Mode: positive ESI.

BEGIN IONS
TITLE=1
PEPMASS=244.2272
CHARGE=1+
107.9621 100
69.0701 92 C5H9+
226.2166 77 C14H28NO+
244.2272 71 precursor
100.0714 63
191.1795 58 C14H23+
83.0850 53 C6H11+
209.1901 46 C14H25O+
198.2218 45 C13H28N+
90.9741 44
97.0970 39
57.0703 34 C4H9+
55.0547 32 C4H7+
95.0821 28
81.0694 26 C6H9+
71.0857 23 C5H11+
135.1159 23
109.0973 21
114.0881 20
97.0606 19
111.1129 18
111.0764 17
93.0666 16
121.0986 16
86.0588 15 C4H8NO+
67.0545 13 C5H7+
107.0809 12
85.1000 11 C6H13+
149.1326 10 C11H17+
128.1052 9
125.0942 8
184.0758 8
72.0809 7 C4H10N+
130.0644 7
139.1119 7
79.0543 7 C6H7+
END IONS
Composition C14H30NO2+; not identified further. It comes off at 15.5 min.

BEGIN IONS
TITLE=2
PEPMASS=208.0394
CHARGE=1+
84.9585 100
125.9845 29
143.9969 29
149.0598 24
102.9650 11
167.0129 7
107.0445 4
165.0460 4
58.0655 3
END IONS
Reads as inorganic or metal-containing ion. It comes off at 15.4 min.

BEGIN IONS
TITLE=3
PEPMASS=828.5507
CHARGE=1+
645.4850 100 C43H65O4+
146.9818 57 C2H5NaO4P+
86.0952 52 C5H12N+
184.0734 23
769.4773 13 C43H71NaO8P+
623.5032 10
67.0545 8 C5H7+
91.0516 7
71.0731 7
81.0693 7 C6H9+
95.0821 6
79.0543 6 C6H7+
93.0665 6
69.0701 5 C5H9+
124.9981 4
339.2895 4
828.5505 4 precursor
105.0653 3
END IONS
Ion C46H80NNaO8P+, likely [M+Na]+ of C46H80NO8P; structure open. Likely class: Glycerophospholipids. It comes off at 15.3 min.

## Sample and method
Organism: Caenorhabditis elegans
Mass spectrometer: Q Exactive HF
Study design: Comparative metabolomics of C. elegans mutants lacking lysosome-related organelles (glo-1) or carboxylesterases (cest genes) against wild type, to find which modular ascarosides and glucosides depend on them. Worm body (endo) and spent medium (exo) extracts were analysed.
Method: positive ion mode
Genotype: cest-33 mutant
Material: spent medium (exo-metabolome)
Dataset: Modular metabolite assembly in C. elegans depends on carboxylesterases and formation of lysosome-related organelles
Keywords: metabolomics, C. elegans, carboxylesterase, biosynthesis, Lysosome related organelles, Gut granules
